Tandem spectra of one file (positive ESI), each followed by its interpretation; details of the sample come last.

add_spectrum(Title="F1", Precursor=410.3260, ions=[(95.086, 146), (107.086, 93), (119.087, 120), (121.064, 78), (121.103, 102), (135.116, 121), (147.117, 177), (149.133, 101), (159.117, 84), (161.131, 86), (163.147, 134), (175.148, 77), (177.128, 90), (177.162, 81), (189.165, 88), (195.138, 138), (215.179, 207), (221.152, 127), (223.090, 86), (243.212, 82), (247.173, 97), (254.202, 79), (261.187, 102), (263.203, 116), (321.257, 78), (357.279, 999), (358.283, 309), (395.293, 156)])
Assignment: Fragment formulas: 357.279 C24H37O2+, 215.179 C16H23+, 147.117 C11H15+. Likely formula C24H40O4 ([M+NH4]+, ion C24H44NO4+). Estimated probability 0.72. Retention time: 6.1 min.
Ranked candidates for C24H40O4 [M+NH4]+: 0.07 Hyodeoxycholic acid, CC(CCC(=O)O)C1CCC2C3CC(O)C4CC(O)CCC4(C)C3CCC12C | 0.05 Deoxycholic acid, CC(CCC(=O)O)C1CCC2C3CCC4CC(O)CCC4(C)C3CC(O)C12C | 0.04 ChenoDeoxyCholic acid, CC(CCC(=O)O)C1CCC2C3C(O)CC4CC(O)CCC4(C)C3CCC12C | 0.84 other

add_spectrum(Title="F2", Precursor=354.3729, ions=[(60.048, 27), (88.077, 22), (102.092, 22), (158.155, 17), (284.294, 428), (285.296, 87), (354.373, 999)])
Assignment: Likely amylamine-C18:0, CCCCCCCCCCCCCCCCCC(=O)NCCCCC or a close isomer (C23H47NO, [M+H]+). A better scan would help confirm this. Estimated probability 0.71. Retention time: 9.5 min.
Ranked candidates for C23H47NO [M+H]+: 0.14 amylamine-C18:0, CCCCCCCCCCCCCCCCCC(=O)NCCCCC | 0.10 N-(3-methylbutyl)octadecanamide, CCCCCCCCCCCCCCCCCC(=O)NCCC(C)C | 0.76 other

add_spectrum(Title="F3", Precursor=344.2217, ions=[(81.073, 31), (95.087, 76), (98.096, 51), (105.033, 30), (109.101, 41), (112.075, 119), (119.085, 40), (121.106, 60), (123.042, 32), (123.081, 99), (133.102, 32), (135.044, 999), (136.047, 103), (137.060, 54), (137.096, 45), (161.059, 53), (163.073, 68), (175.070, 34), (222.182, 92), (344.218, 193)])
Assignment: Main product ions: 137.060 C8H9O2+, 135.044 C8H7O2+, 123.081 C8H11O+, 112.075 C6H10NO+. [M+H]+ of C21H29NO3, probably Piperolein B, O=C(CCCCCCC=Cc1ccc2c(c1)OCO2)N1CCCCC1. Class: Benzodioxoles. Estimated probability 0.77. Retention time: 6.9 min.
Ranked candidates for C21H29NO3 [M+H]+: 0.77 Piperolein B, O=C(CCCCCCC=Cc1ccc2c(c1)OCO2)N1CCCCC1 | 0.23 other

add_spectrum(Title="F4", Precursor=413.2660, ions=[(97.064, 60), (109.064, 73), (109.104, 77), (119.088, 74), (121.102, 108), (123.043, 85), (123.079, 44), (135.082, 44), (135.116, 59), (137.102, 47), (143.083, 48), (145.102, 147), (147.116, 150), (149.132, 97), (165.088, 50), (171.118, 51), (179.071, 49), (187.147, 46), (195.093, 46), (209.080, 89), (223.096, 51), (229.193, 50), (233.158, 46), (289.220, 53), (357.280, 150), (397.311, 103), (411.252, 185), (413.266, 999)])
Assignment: Fragment formulas: 209.080 C9H14NaO4+, 149.132 C11H17+, 121.102 C9H13+. Likely formula C24H38O4 ([M+Na]+, ion C24H38NaO4+). Retention time: 5.7 min.

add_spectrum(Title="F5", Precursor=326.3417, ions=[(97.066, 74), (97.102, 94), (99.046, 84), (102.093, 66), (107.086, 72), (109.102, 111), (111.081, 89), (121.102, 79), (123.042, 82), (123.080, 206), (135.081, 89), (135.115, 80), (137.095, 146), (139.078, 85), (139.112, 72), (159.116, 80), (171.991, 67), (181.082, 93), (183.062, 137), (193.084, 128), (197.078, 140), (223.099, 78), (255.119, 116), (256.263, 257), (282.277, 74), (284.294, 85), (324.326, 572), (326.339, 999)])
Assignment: Candidate ion formulas, none certain: C21H44NO+ 0.67. If right, neutral C21H43NO, [M+H]+. If C21H44NO+: assigned ions: 256.263 C16H34NO+, 109.102 C8H13+. Retention time: 9.4 min.

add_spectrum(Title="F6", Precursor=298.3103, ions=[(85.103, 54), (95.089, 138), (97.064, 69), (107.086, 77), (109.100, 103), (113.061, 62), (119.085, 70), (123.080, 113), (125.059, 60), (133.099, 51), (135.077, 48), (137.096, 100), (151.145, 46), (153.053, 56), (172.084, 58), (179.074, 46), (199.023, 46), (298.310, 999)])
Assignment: Composition C19H40NO+; not identified further. A better scan would help confirm this. Retention time: 9.2 min.

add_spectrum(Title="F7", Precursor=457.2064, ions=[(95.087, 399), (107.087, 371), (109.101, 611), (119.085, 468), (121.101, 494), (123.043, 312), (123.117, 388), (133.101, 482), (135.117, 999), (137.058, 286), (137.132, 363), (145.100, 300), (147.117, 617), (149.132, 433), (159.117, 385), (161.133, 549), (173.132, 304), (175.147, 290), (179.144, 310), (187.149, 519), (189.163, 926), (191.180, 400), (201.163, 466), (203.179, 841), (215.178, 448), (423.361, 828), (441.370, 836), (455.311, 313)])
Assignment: Precursor loses C12H20O10 to 133.101. Ion formula probably C22H33O10+. This spectrum alone may not be enough to confirm it. Estimated probability 0.65. Retention time: 5.8 min.

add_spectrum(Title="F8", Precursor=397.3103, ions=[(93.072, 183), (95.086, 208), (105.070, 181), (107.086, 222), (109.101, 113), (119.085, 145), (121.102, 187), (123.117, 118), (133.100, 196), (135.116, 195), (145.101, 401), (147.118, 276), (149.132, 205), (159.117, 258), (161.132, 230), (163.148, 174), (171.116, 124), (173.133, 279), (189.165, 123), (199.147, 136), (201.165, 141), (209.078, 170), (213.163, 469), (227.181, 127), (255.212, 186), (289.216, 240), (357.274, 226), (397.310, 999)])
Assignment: Fragments: 213.163 C16H21+, 145.101 C11H13+. Likely formula C27H44O4 ([M+H-2H2O]+, ion C27H41O2+). Class: Steroids and steroid derivatives. Estimated probability 0.76. Retention time: 6.1 min.

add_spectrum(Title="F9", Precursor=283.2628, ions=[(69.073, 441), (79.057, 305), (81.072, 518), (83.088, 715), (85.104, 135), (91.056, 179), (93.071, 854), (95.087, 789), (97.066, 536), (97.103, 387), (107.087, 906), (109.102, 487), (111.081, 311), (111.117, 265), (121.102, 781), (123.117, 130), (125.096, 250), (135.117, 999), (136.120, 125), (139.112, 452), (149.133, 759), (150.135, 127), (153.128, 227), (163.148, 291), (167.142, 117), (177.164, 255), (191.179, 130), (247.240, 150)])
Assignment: Composition C18H35O2+; not identified further. A better scan would help confirm this. Retention time: 7.1 min.

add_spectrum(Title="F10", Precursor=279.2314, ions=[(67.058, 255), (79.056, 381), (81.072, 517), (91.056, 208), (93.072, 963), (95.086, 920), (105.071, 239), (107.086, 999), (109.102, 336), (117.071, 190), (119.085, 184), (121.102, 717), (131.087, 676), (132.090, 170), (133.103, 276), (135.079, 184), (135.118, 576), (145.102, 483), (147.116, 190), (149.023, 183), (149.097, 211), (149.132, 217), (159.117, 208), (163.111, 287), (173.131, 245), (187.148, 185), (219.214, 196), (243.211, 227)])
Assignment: Precursor loses 2 H2O to 243.211. Composition C18H31O2+; not identified further. A better scan would help confirm this. Retention time: 7.7 min.

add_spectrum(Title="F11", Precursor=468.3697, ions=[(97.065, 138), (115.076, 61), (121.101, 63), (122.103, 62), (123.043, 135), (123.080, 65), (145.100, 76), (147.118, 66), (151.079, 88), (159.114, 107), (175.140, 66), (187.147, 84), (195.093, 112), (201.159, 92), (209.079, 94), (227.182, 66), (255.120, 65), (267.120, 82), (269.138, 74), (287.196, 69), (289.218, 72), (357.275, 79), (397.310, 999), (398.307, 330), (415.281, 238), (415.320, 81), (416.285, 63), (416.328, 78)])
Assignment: Composition C27H50NO5+; not identified further. Class: Steroids and steroid derivatives. A better scan would help confirm this. Estimated probability 0.97. Retention time: 6.1 min.

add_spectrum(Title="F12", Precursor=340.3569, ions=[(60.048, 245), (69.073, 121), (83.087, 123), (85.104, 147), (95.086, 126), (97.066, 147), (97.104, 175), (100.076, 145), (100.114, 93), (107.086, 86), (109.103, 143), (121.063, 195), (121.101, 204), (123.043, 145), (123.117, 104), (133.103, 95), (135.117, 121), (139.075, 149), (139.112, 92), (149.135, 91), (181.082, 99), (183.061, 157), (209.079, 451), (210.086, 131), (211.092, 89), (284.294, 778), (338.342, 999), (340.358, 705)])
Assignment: Assigned ions: 284.294 C18H38NO+, 121.101 C9H13+, 100.076 C5H10NO+. Ion formula probably C22H46NO+. Retention time: 9.5 min.

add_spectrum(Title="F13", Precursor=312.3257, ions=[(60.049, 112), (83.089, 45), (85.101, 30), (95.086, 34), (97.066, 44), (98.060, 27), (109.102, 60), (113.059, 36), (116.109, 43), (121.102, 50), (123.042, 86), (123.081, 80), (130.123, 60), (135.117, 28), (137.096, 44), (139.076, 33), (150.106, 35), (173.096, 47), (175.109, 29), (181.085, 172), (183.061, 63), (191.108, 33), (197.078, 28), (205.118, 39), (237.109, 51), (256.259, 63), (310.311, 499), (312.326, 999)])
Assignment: Main product ions: 130.123 C7H16NO+, 121.102 C9H13+, 109.102 C8H13+. Likely formula C20H41NO ([M+H]+, ion C20H42NO+). Retention time: 9.0 min.

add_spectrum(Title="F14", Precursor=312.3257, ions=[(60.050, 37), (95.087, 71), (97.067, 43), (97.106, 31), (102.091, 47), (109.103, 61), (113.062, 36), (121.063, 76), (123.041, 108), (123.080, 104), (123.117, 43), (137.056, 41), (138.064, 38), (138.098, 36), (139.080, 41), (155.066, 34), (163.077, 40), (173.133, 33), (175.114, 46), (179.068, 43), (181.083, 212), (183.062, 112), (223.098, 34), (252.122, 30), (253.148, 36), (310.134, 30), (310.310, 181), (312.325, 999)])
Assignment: Assigned ions: 102.091 C5H12NO+, 95.087 C7H11+. Ion formula probably C20H42NO+. Retention time: 9.5 min.

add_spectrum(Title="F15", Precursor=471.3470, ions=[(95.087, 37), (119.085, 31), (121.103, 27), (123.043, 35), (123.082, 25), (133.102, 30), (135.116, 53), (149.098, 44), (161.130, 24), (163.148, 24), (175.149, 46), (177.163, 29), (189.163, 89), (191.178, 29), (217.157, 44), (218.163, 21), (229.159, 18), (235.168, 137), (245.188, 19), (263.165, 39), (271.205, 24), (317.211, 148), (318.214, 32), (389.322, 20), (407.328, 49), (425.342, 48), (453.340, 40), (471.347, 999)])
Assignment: Precursor loses CH2O2 to 425.342. [M+H]+ of C30H46O4; a weak lead is enoxolone, CC1(C(=O)O)CCC2(C)CCC3(C)C(=CC(=O)C4C5(C)CCC(O)C(C)(C)C5CCC43C)C2C1 or something close to it. A better scan would help confirm this. Estimated probability 0.54. Retention time: 6.9 min.
Ranked candidates for C30H46O4 [M+H]+: 0.25 enoxolone, CC1(C(=O)O)CCC2(C)CCC3(C)C(=CC(=O)C4C5(C)CCC(O)C(C)(C)C5CCC43C)C2C1 | 0.08 CC1(C)CCC2(C(=O)O)CCC3(C)C(=CC(=O)C4C5(C)CCC(O)C(C)(C)C5CCC43C)C2C1 | 0.04 Obtusilin, CC1CCC2(C(=O)O)CCC3(C)C(=CC(=O)C4C5(C)CCC(O)C(C)(C)C5CCC43C)C2C1C | 0.04 CC1(OC=O)CCC2(C)CCC3(C)C(=CC(=O)C4C5(C)CCC(O)C(C)(C)C5CCC43C)C2C1 | 0.59 other

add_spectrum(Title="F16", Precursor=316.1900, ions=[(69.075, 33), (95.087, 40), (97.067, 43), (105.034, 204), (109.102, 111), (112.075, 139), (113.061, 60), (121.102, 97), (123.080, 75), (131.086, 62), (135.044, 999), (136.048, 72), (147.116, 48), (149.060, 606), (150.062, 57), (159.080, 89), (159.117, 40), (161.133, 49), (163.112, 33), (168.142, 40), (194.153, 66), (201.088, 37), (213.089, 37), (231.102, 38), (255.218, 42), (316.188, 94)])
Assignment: Peaks explained: 149.060 C9H9O2+, 135.044 C8H7O2+, 121.102 C9H13+, 112.075 C6H10NO+, 109.102 C8H13+, 105.034 C7H5O+. [M+H]+ of C19H25NO3, probably piperettine, O=C(CCCCC=Cc1ccc2c(c1)OCO2)N1CCCCC1. Estimated probability 0.75. Retention time: 6.2 min.
Ranked candidates for C19H25NO3 [M+H]+: 0.75 piperettine, O=C(CCCCC=Cc1ccc2c(c1)OCO2)N1CCCCC1 | 0.25 other

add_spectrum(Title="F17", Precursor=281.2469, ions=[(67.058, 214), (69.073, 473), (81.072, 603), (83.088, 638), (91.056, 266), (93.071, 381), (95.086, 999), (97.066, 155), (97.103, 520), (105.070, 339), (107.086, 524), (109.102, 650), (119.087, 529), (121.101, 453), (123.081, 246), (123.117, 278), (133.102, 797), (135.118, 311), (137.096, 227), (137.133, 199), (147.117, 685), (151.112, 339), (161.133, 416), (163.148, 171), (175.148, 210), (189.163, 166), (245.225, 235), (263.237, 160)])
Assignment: Precursor loses H2O to 263.237. Composition C18H33O2+; not identified further. Class: Fatty Acyls. A better scan would help confirm this. Estimated probability 0.98. Retention time: 6.8 min.

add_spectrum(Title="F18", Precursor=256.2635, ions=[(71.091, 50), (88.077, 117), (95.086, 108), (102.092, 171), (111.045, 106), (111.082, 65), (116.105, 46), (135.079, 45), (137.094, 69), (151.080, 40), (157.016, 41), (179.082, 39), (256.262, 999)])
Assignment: Fragment formulas: 102.092 C5H12NO+, 88.077 C4H10NO+. Likely formula C16H33NO ([M+H]+, ion C16H34NO+). Retention time: 7.8 min.

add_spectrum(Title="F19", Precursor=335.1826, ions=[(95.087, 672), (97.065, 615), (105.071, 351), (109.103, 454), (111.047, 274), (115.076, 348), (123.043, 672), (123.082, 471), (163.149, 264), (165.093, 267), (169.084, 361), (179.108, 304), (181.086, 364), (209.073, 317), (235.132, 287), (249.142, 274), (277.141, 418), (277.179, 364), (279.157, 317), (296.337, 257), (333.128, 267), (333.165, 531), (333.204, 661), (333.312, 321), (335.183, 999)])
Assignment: Ion formula probably C17H28NaO5+. A better scan would help confirm this. Retention time: 9.7 min.

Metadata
Species: Homo sapiens
Acquired on: maXis
Preparation in this study: Fecal extracts analysed by C18 reversed-phase UHPLC with positive-mode LC-MS/MS on a Bruker maXis Impact.
Study design: Human fecal samples were collected at baseline and after ketone supplementation added to a ketogenic diet. The untargeted metabolomics design compares the same participants before and after supplementation.
Method: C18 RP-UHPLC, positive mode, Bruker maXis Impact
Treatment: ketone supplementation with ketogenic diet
Time: post supplementation
Material: feces
Title: OSU - STAK - Human Fecal Samples - Ketone Supplementation
